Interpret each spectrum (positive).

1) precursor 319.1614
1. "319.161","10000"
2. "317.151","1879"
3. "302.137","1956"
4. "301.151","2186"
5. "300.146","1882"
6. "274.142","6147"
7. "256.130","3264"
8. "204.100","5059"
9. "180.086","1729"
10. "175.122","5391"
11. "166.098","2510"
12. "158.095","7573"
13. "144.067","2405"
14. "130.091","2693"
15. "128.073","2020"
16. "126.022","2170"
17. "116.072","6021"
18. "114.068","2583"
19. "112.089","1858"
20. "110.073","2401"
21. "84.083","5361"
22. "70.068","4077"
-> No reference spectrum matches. Candidate ion formulas, none certain: C12H23N4O6+ 0.69. Top candidate: [M+H]+ of C12H22N4O6. Under C12H23N4O6+: assigned ions: 302.137 C12H20N3O6+, 301.151 C12H21N4O5+, 274.142 C11H20N3O5+, 256.130 C11H18N3O4+, 204.100 C7H14N3O4+, 175.122 C6H15N4O2+, 166.098 C8H12N3O+, 158.095 C6H12N3O2+, 144.067 C6H10NO3+, 128.073 C6H10NO2+, 116.072 C5H10NO2+, 114.068 C4H8N3O+, 112.089 C5H10N3+, 110.073 C5H8N3+, 84.083 C5H10N+, 70.068 C4H8N+. Mass differences fit NH3 to 302.137, H2O to 301.151, CH3NO to 274.142. Observed at 0.2 min.

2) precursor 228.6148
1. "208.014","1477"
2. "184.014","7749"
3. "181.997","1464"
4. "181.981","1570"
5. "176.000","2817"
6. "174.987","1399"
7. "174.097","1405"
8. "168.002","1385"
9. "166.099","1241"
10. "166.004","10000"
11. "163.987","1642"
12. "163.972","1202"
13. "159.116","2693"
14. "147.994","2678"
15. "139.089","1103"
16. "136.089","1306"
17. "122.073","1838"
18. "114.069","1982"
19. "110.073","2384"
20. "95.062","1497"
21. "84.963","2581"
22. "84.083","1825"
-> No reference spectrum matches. No confident formula. Observed at 0.2 min.

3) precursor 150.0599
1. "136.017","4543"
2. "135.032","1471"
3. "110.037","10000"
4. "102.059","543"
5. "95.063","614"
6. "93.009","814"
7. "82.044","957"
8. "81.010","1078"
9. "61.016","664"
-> Best ion formula, uncertain: C5H12NO2S+. Some main peaks are unassigned, so the spectrum may be mixed. Observed at 0.3 min.

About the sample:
Organism or sample type: Mus musculus
MS platform: maXis
Sample metadata: time: day 5 of C21; material: feces; treatment: activating DREADD virus with C21; genotype: TH-Cre
Tags: mouse, enteric nervous system
